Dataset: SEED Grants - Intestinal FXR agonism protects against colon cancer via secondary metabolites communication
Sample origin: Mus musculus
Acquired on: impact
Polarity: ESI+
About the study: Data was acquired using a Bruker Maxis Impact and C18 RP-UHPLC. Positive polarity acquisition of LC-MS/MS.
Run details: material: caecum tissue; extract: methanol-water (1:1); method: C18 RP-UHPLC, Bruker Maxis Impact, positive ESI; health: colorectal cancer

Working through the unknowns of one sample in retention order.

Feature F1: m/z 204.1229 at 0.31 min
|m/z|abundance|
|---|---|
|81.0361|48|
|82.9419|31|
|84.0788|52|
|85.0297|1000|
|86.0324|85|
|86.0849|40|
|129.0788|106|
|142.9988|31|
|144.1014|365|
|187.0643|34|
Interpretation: The ion is C9H18NO4+. This scan alone may not settle the call.

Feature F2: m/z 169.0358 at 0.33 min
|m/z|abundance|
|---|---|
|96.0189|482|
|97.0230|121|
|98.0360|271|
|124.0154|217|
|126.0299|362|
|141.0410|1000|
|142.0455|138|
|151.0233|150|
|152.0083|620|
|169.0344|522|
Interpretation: Neutral losses: NH3 to 152.0083, CO to 141.0410, HNCO to 126.0299, CH3NO to 124.0154. Candidate ion formulas, none certain: C5H5N4O3+ 0.88. If right, neutral C5H4N4O3, [M+H]+. Under C5H5N4O3+: fragments: 141.0410 C4H5N4O2+, 126.0299 C4H4N3O2+, 96.0189 C3H2N3O+. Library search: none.

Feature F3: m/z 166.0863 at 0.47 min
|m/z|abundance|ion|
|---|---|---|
|77.0406|25||
|91.0550|104|C7H7+ (C2H5NO2 lost)|
|93.0697|42|C7H9+ (C2H3NO2 lost)|
|102.0466|33||
|103.0547|1000|C8H7+ (CH5NO2 lost)|
|104.0580|100||
|118.0658|34||
|119.0726|31||
|120.0808|928|C8H10N+ (CH2O2 lost)|
|121.0840|117||
Interpretation: [M+H]+ of C9H11NO2; best candidate, uncertain: Phenylalanine, NC(Cc1ccccc1)C(=O)O. Confidence 0.68.
Ranked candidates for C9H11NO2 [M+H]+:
- Phenylalanine, NC(Cc1ccccc1)C(=O)O: 0.68
- something else: 0.32

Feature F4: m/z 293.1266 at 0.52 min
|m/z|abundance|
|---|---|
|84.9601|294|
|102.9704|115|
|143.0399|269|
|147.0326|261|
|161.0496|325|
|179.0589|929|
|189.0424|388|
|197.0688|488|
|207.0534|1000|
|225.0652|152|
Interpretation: Reads as metal adduct ion. Confidence 0.61.

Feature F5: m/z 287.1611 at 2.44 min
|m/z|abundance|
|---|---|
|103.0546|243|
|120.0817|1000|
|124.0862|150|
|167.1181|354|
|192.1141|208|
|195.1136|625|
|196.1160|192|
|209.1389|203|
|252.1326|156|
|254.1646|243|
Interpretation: Fragments with one fitting formula: 167.1181 C9H15N2O+, 103.0546 C8H7+. Formula: undetermined. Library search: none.

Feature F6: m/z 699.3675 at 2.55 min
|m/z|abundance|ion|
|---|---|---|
|157.0986|168||
|171.1133|222|C8H15N2O2+|
|185.0917|333|C8H13N2O3+|
|199.1073|259|C9H15N2O3+|
|204.0978|157|C7H14N3O4+|
|270.1411|251|C7H20N5O6+|
|402.1965|1000|C15H32NO11+|
|403.1999|247||
|567.3137|208|C26H43N6O8+ (C4H8N2O3 lost)|
|699.3647|521|C30H51N8O11+ precursor|
Interpretation: Likely formula C30H50N8O11 ([M+H]+, ion C30H51N8O11+). Likely class: Polypeptides. Confidence 0.90.

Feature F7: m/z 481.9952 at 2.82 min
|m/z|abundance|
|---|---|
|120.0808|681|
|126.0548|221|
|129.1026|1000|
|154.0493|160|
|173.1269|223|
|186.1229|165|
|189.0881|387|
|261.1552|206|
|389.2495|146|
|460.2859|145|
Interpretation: Fragments with one fitting formula: 129.1026 C6H13N2O+, 126.0548 C6H8NO2+, 120.0808 C8H10N+. Formula: undetermined. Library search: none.

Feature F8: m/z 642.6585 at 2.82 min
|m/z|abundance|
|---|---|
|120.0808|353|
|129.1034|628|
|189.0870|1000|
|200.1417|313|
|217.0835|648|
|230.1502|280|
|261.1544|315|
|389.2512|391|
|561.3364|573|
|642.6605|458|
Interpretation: Fragments with one fitting formula: 120.0808 C8H10N+. Formula: undetermined. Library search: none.

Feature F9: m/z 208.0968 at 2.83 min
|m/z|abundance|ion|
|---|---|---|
|100.9894|56||
|103.0542|410|C8H7+ (C3H7NO3 lost)|
|120.0817|1000|C8H10N+ phenylalanine immonium|
|121.0845|151||
|151.0181|68||
|153.0340|58||
|189.0431|69||
|190.9644|56||
|201.0361|52||
|201.8616|66||
Interpretation: [M+H]+ of C11H13NO3, probably N-acetylphenylalanine, CC(=O)NC(Cc1ccccc1)C(=O)O. Likely class: Carboxylic acids and derivatives. This scan alone may not settle the call. Confidence 0.77.
Ranked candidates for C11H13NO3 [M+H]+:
- N-acetylphenylalanine, CC(=O)NC(Cc1ccccc1)C(=O)O: 0.77
- something else: 0.23

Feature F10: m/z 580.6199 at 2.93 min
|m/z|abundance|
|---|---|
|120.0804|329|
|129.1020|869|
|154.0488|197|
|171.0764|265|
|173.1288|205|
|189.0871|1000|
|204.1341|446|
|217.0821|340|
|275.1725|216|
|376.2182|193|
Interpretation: Fragments with one fitting formula: 173.1288 C8H17N2O2+, 171.0764 C7H11N2O3+, 129.1020 C6H13N2O+, 120.0804 C8H10N+. Formula: undetermined. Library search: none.

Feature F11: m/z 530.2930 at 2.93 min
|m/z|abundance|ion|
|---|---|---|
|86.0950|198||
|144.0753|176||
|172.0699|680||
|183.1139|164|C9H15N2O2+|
|200.1374|366||
|252.0626|406||
|258.1198|225|C9H16N5O4+|
|268.1039|191||
|269.0865|419||
|286.1142|1000|C10H16N5O5+|
Interpretation: Tentative composition C22H40N7O8+. Confidence 0.55.
Ranked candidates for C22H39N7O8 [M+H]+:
- CC(C)CC(N)C(=O)NC(CC(N)=O)C(=O)NCC(=O)NC(CC(N)=O)C(=O)NC(CC(C)C)C(=O)O (in silico): 0.11
- something else: 0.89

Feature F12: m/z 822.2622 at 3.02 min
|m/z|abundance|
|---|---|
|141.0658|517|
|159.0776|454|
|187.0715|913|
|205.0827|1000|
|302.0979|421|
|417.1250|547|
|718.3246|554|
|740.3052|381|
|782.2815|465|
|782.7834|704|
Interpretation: Fragments with one fitting formula: 141.0658 C6H9N2O2+. Formula: undetermined. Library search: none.

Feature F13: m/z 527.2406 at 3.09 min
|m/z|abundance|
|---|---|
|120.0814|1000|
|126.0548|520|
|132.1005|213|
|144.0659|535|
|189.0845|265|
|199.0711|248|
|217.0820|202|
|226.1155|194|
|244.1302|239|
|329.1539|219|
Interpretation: Fragments with one fitting formula: 144.0659 C6H10NO3+, 126.0548 C6H8NO2+, 120.0814 C8H10N+. Formula: undetermined. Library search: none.

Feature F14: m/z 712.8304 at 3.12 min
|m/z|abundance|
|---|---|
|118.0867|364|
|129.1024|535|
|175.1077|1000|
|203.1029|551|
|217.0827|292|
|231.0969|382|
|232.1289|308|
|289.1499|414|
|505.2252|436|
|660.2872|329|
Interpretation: Fragments with one fitting formula: 129.1024 C6H13N2O+, 118.0867 C5H12NO2+. Formula: undetermined. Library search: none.

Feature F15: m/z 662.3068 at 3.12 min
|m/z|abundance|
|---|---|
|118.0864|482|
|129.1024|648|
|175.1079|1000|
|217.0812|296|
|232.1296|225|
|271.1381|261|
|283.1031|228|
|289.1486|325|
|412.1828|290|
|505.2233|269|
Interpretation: Fragments with one fitting formula: 129.1024 C6H13N2O+, 118.0864 C5H12NO2+. Formula: undetermined. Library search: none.
